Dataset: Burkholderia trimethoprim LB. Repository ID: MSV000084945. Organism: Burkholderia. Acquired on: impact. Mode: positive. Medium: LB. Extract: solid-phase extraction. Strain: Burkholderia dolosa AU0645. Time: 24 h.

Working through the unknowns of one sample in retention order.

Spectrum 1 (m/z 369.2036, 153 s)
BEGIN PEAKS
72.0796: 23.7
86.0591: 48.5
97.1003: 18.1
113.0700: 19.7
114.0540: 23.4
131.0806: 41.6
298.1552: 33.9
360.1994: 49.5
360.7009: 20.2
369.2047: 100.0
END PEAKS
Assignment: Fragments with one fitting formula: 131.0806 C5H11N2O2+, 114.0540 C5H8NO2+, 113.0700 C5H9N2O+, 97.1003 C7H13+, 86.0591 C4H8NO+, 72.0796 C4H10N+. No formula scored well. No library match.

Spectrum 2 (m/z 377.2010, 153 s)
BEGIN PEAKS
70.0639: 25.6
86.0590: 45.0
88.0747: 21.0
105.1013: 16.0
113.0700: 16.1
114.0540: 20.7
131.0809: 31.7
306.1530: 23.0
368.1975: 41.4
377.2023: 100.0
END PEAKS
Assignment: Fragments with one fitting formula: 131.0809 C5H11N2O2+, 114.0540 C5H8NO2+, 113.0700 C5H9N2O+, 105.1013 C4H13N2O+, 88.0747 C4H10NO+, 86.0590 C4H8NO+, 70.0639 C4H8N+. Commonly read as 70.0639 (proline immonium), though other structures fit. No formula scored well. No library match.

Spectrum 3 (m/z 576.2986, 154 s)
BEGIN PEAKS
70.0640: 21.4 [C4H8N+]
120.0802: 13.7
217.1191: 45.2 [C10H13N6+]
235.1190: 15.0
266.1236: 17.9
314.1702: 34.5
331.1583: 12.9
363.1772: 12.7
428.2130: 13.1 [C18H30N5O7+ (C5H12N2O3 lost)]
576.2993: 100.0 [precursor]
END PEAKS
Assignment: Tentative composition C23H42N7O10+. The call may need more than this one scan. Confidence 0.58.

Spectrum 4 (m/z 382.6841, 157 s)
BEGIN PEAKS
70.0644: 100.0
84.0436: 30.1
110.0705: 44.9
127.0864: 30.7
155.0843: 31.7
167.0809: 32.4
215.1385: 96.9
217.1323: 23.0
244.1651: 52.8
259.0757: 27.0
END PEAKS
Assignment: Fragments with one fitting formula: 155.0843 C12H11+, 127.0864 C6H11N2O+, 110.0705 C5H8N3+, 84.0436 C4H6NO+, 70.0644 C4H8N+. Commonly read as 110.0705 (histidine immonium), 84.0436 (glutamate or glutamine fragment), 70.0644 (proline immonium), though other structures fit. No formula scored well. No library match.

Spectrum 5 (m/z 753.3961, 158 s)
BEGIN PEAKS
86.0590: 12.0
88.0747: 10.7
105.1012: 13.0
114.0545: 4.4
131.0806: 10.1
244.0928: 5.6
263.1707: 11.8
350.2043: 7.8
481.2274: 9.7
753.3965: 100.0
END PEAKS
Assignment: Fragments with one fitting formula: 131.0806 C5H11N2O2+, 114.0545 C5H8NO2+, 105.1012 C4H13N2O+, 88.0747 C4H10NO+, 86.0590 C4H8NO+. No formula scored well. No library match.

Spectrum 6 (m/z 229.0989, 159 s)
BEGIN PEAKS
70.0640: 6.9 [C4H8N+ (C6H9NO2S lost)]
84.0429: 4.0
125.0701: 29.8 [C6H9N2O+ (C4H8OS lost)]
153.1024: 5.0 [C8H13N2O+ (C2H4OS lost)]
181.0965: 100.0 [C9H13N2O2+ (CH4S lost)]
182.0998: 10.0
229.1002: 6.7 [precursor]
END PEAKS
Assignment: [M+H]+ of C10H16N2O2S; a weak lead is cyclo(methionylpropyl), CSCCC1NC(=O)C2CCCN2C1=O or something close to it. Confidence 0.60.
Possible structures for C10H16N2O2S [M+H]+ (probability): cyclo(methionylpropyl), CSCCC1NC(=O)C2CCCN2C1=O: 0.60 | other: 0.40

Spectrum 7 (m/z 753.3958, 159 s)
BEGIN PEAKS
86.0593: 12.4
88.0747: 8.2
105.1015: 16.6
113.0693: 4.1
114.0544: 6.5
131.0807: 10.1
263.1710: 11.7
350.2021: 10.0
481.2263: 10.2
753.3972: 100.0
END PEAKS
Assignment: Fragments with one fitting formula: 131.0807 C5H11N2O2+, 114.0544 C5H8NO2+, 105.1015 C4H13N2O+, 88.0747 C4H10NO+, 86.0593 C4H8NO+. No formula scored well. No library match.

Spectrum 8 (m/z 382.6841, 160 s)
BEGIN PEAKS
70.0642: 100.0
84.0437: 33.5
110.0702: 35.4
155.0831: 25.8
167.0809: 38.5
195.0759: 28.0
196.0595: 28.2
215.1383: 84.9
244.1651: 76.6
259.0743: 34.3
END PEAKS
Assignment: Fragments with one fitting formula: 110.0702 C5H8N3+, 84.0437 C4H6NO+, 70.0642 C4H8N+. Commonly read as 110.0702 (histidine immonium), 84.0437 (glutamate or glutamine fragment), 70.0642 (proline immonium), though other structures fit. No formula scored well. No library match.

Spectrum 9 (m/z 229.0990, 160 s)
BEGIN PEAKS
70.0644: 5.4 [C4H8N+ (C6H9NO2S lost)]
84.0433: 3.7
125.0701: 26.5 [C6H9N2O+ (C4H8OS lost)]
153.1018: 4.7 [C8H13N2O+ (C2H4OS lost)]
181.0965: 100.0 [C9H13N2O2+ (CH4S lost)]
182.0996: 10.5
229.0994: 7.1 [precursor]
END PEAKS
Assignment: [M+H]+ of C10H16N2O2S; a weak lead is cyclo(methionylpropyl), CSCCC1NC(=O)C2CCCN2C1=O or something close to it. Confidence 0.60.
Possible structures for C10H16N2O2S [M+H]+ (probability): cyclo(methionylpropyl), CSCCC1NC(=O)C2CCCN2C1=O: 0.60 | other: 0.40

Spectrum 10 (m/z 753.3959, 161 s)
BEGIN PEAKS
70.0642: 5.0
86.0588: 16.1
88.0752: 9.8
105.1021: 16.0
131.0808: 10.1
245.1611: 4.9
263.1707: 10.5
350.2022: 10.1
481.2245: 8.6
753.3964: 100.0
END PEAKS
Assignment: Fragments with one fitting formula: 131.0808 C5H11N2O2+, 105.1021 C4H13N2O+, 88.0752 C4H10NO+, 86.0588 C4H8NO+, 70.0642 C4H8N+. Commonly read as 70.0642 (proline immonium), though other structures fit. No formula scored well. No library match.

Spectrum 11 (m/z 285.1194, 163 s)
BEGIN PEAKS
70.0638: 12.2 [C4H8N+]
86.0964: 13.8 [C5H12N+ (C9H6NNaO3 lost)]
120.0813: 4.9
138.0523: 5.9 [C5H9NNaO2+ (C9H9NO lost)]
188.0675: 24.0 [C9H11NNaO2+ (C5H7NO lost)]
285.1202: 100.0 [precursor]
END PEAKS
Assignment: Tentative composition C14H18N2NaO3+. A better scan would help confirm this. Confidence 0.77.

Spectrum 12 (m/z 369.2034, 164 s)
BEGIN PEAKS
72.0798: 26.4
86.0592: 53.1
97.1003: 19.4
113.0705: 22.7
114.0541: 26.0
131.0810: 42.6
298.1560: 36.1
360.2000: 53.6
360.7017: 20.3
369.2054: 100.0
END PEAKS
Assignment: Fragments with one fitting formula: 131.0810 C5H11N2O2+, 114.0541 C5H8NO2+, 113.0705 C5H9N2O+, 97.1003 C7H13+, 86.0592 C4H8NO+, 72.0798 C4H10N+. No formula scored well. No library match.

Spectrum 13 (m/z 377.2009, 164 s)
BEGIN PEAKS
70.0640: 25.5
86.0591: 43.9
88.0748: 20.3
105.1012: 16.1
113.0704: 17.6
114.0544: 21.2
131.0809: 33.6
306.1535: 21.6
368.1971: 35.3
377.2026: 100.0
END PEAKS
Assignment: Fragments with one fitting formula: 131.0809 C5H11N2O2+, 114.0544 C5H8NO2+, 113.0704 C5H9N2O+, 105.1012 C4H13N2O+, 88.0748 C4H10NO+, 86.0591 C4H8NO+, 70.0640 C4H8N+. Commonly read as 70.0640 (proline immonium), though other structures fit. No formula scored well. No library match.

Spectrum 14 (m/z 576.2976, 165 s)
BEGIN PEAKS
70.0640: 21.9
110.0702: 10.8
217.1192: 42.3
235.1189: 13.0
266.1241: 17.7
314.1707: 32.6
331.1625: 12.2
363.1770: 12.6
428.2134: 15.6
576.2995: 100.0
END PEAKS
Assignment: Fragments with one fitting formula: 110.0702 C5H8N3+, 70.0640 C4H8N+. Commonly read as 110.0702 (histidine immonium), 70.0640 (proline immonium), though other structures fit. No formula scored well. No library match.

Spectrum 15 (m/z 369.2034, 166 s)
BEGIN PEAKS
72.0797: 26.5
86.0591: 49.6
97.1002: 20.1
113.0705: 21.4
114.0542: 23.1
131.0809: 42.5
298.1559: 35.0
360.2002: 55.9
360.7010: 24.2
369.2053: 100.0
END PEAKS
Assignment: Fragments with one fitting formula: 131.0809 C5H11N2O2+, 114.0542 C5H8NO2+, 113.0705 C5H9N2O+, 97.1002 C7H13+, 86.0591 C4H8NO+, 72.0797 C4H10N+. No formula scored well. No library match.

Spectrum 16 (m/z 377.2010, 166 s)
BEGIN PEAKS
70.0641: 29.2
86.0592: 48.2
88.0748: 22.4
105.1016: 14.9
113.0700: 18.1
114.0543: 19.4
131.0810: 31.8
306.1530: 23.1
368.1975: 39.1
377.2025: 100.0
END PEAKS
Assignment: Fragments with one fitting formula: 131.0810 C5H11N2O2+, 114.0543 C5H8NO2+, 113.0700 C5H9N2O+, 105.1016 C4H13N2O+, 88.0748 C4H10NO+, 86.0592 C4H8NO+, 70.0641 C4H8N+. Commonly read as 70.0641 (proline immonium), though other structures fit. No formula scored well. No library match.

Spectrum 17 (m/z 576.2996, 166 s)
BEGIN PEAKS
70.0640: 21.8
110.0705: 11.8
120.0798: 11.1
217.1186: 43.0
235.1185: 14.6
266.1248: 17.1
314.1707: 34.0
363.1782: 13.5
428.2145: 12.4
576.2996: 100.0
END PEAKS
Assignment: Fragments with one fitting formula: 110.0705 C5H8N3+, 70.0640 C4H8N+. Commonly read as 110.0705 (histidine immonium), 70.0640 (proline immonium), though other structures fit. No formula scored well. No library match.

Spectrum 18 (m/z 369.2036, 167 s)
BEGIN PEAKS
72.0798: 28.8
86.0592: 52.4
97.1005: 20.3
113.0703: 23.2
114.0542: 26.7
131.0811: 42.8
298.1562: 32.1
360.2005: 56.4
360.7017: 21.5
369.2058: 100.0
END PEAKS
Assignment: Fragments with one fitting formula: 114.0542 C5H8NO2+, 113.0703 C5H9N2O+, 97.1005 C7H13+, 86.0592 C4H8NO+, 72.0798 C4H10N+. No formula scored well. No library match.

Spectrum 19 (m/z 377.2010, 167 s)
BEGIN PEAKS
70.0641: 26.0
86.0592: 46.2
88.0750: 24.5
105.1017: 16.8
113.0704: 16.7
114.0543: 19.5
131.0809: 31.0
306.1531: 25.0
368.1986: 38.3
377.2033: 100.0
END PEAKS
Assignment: Fragments with one fitting formula: 131.0809 C5H11N2O2+, 114.0543 C5H8NO2+, 113.0704 C5H9N2O+, 105.1017 C4H13N2O+, 88.0750 C4H10NO+, 86.0592 C4H8NO+, 70.0641 C4H8N+. Commonly read as 70.0641 (proline immonium), though other structures fit. No formula scored well. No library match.

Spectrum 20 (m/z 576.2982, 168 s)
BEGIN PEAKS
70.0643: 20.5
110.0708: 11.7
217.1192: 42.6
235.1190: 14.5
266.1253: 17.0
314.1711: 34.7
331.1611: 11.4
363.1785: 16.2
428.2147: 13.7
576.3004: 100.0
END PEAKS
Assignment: Fragments with one fitting formula: 70.0643 C4H8N+. Commonly read as 70.0643 (proline immonium), though other structures fit. No formula scored well. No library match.

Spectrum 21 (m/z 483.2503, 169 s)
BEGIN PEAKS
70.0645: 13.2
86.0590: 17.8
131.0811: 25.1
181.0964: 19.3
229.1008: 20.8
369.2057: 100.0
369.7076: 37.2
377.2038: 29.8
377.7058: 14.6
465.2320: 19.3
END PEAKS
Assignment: Fragments with one fitting formula: 86.0590 C4H8NO+, 70.0645 C4H8N+. No formula scored well. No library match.

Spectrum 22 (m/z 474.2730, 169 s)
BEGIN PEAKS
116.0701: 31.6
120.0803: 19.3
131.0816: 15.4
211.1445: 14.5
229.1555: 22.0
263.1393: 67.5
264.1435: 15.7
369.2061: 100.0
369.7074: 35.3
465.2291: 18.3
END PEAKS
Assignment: Fragments with one fitting formula: 116.0701 C5H10NO2+. No formula scored well. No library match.

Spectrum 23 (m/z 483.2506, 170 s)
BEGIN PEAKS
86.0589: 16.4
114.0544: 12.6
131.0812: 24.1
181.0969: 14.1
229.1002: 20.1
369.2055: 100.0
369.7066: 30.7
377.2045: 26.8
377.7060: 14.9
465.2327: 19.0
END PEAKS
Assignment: Fragments with one fitting formula: 114.0544 C5H8NO2+, 86.0589 C4H8NO+. No formula scored well. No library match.

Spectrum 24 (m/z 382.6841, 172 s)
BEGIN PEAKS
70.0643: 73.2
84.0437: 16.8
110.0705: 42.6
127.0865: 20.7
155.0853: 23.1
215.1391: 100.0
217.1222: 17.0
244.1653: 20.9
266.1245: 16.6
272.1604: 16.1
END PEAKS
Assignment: Fragments with one fitting formula: 155.0853 C12H11+, 127.0865 C6H11N2O+, 110.0705 C5H8N3+, 84.0437 C4H6NO+, 70.0643 C4H8N+. Commonly read as 110.0705 (histidine immonium), 84.0437 (glutamate or glutamine fragment), 70.0643 (proline immonium), though other structures fit. No formula scored well. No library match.

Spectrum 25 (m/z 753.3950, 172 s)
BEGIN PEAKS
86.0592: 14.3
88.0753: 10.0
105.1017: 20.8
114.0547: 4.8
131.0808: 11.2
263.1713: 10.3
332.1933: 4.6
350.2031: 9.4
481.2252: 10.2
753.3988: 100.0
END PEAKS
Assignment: Fragments with one fitting formula: 131.0808 C5H11N2O2+, 114.0547 C5H8NO2+, 105.1017 C4H13N2O+, 88.0753 C4H10NO+, 86.0592 C4H8NO+. No formula scored well. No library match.

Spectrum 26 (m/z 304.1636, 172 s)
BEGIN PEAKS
72.0799: 14.8 [C4H10N+]
130.0646: 17.3 [C9H8N+ (C7H14N2O3 lost)]
132.0806: 45.5 [C9H10N+ (C7H12N2O3 lost)]
144.0801: 26.9 [C10H10N+ (C6H12N2O3 lost)]
159.0914: 100.0 [C10H11N2+ (C6H11NO3 lost)]
170.0602: 17.3 [C11H8NO+ (C5H14N2O2 lost)]
188.0704: 28.9 [C11H10NO2+ (C5H12N2O lost)]
205.0974: 30.2 [C11H13N2O2+ (C5H9NO lost)]
287.1390: 58.4 [C16H19N2O3+ (NH3 lost)]
304.1648: 34.6 [precursor]
END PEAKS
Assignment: [M+H]+ of C16H21N3O3; a weak lead is tryptophylvaline, CC(C)C(NC(=O)C(N)Cc1c[nH]c2ccccc12)C(=O)O or something close to it. Class: Carboxylic acids and derivatives. Confidence 0.57.
Possible structures for C16H21N3O3 [M+H]+ (probability): tryptophylvaline, CC(C)C(NC(=O)C(N)Cc1c[nH]c2ccccc12)C(=O)O: 0.57 | Val-trp, CC(C)C(N)C(=O)NC(Cc1c[nH]c2ccccc12)C(=O)O: 0.11 | other: 0.32

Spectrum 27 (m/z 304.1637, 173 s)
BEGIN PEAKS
130.0645: 14.7 [C9H8N+ (C7H14N2O3 lost)]
132.0803: 47.0 [C9H10N+ (C7H12N2O3 lost)]
144.0800: 28.1 [C10H10N+ (C6H12N2O3 lost)]
159.0909: 100.0 [C10H11N2+ (C6H11NO3 lost)]
170.0596: 14.4 [C11H8NO+ (C5H14N2O2 lost)]
188.0703: 23.1 [C11H10NO2+ (C5H12N2O lost)]
205.0969: 24.5 [C11H13N2O2+ (C5H9NO lost)]
287.1382: 61.2 [C16H19N2O3+ (NH3 lost)]
288.1427: 10.8
304.1648: 28.5 [precursor]
END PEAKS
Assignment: [M+H]+ of C16H21N3O3; a weak lead is tryptophylvaline, CC(C)C(NC(=O)C(N)Cc1c[nH]c2ccccc12)C(=O)O or something close to it. Confidence 0.57.
Possible structures for C16H21N3O3 [M+H]+ (probability): tryptophylvaline, CC(C)C(NC(=O)C(N)Cc1c[nH]c2ccccc12)C(=O)O: 0.57 | Val-trp, CC(C)C(N)C(=O)NC(Cc1c[nH]c2ccccc12)C(=O)O: 0.11 | other: 0.32

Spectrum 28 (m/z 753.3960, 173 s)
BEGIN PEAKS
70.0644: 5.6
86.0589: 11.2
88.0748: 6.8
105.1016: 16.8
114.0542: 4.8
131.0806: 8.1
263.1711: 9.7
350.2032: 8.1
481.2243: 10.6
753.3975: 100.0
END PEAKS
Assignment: Fragments with one fitting formula: 131.0806 C5H11N2O2+, 114.0542 C5H8NO2+, 105.1016 C4H13N2O+, 88.0748 C4H10NO+, 86.0589 C4H8NO+, 70.0644 C4H8N+. Commonly read as 70.0644 (proline immonium), though other structures fit. No formula scored well. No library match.

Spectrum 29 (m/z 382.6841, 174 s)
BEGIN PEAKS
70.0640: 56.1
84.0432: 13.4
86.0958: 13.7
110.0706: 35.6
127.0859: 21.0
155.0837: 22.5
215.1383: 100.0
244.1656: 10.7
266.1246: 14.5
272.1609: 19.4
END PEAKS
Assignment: Fragments with one fitting formula: 110.0706 C5H8N3+, 86.0958 C5H12N+, 84.0432 C4H6NO+, 70.0640 C4H8N+. Commonly read as 110.0706 (histidine immonium), 70.0640 (proline immonium), though other structures fit. No formula scored well. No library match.

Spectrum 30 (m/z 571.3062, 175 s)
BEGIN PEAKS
70.0640: 15.1 [C4H8N+]
72.0799: 4.2 [C4H10N+]
197.1278: 5.3 [C10H17N2O2+]
213.0865: 8.0
215.1384: 30.9 [C10H19N2O3+]
230.1129: 100.0 [C9H16N3O4+]
231.1162: 10.3
243.1337: 6.2
329.1822: 4.2
571.3068: 21.3 [precursor]
END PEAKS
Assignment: Likely formula C25H42N6O9 ([M+H]+, ion C25H43N6O9+). A better scan would help confirm this. Confidence 0.89.
Possible structures for C25H42N6O9 [M+H]+ (probability): CCC(C)C(NC(=O)C(N)CCC(=O)O)C(=O)NC(C(=O)N1CCCC1C(=O)NC(CC(N)=O)C(=O)O)C(C)C: 0.40 | other: 0.60

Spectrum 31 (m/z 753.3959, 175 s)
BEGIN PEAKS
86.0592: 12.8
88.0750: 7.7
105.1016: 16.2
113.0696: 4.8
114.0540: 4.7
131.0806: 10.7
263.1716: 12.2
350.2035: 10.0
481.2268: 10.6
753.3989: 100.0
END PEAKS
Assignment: Fragments with one fitting formula: 131.0806 C5H11N2O2+, 114.0540 C5H8NO2+, 113.0696 C5H9N2O+, 105.1016 C4H13N2O+, 88.0750 C4H10NO+, 86.0592 C4H8NO+. No formula scored well. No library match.

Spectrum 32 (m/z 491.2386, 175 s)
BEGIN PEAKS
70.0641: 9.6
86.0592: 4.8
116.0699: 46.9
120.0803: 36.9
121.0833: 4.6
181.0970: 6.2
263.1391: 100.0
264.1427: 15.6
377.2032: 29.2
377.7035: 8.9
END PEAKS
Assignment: Fragments with one fitting formula: 116.0699 C5H10NO2+, 70.0641 C4H8N+. No formula scored well. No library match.

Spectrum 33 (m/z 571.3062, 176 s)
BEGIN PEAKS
70.0640: 17.8 [C4H8N+]
86.0959: 3.9
133.0607: 4.3 [C4H9N2O3+]
197.1277: 5.1 [C10H17N2O2+]
213.0869: 5.8
215.1383: 34.2 [C10H19N2O3+]
230.1130: 100.0 [C9H16N3O4+]
231.1161: 11.7
243.1328: 5.8
571.3062: 21.2 [precursor]
END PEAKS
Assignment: Likely formula C25H42N6O9 ([M+H]+, ion C25H43N6O9+). A better scan would help confirm this. Confidence 0.90.
Possible structures for C25H42N6O9 [M+H]+ (probability): CCC(C)C(NC(=O)C(N)CCC(=O)O)C(=O)NC(C(=O)N1CCCC1C(=O)NC(CC(N)=O)C(=O)O)C(C)C: 0.44 | other: 0.56

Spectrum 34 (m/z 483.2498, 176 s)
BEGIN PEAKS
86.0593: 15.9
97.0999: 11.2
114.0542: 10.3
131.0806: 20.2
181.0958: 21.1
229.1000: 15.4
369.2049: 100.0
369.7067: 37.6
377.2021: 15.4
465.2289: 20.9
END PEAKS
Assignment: Fragments with one fitting formula: 131.0806 C5H11N2O2+, 114.0542 C5H8NO2+, 97.0999 C7H13+, 86.0593 C4H8NO+. No formula scored well. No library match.
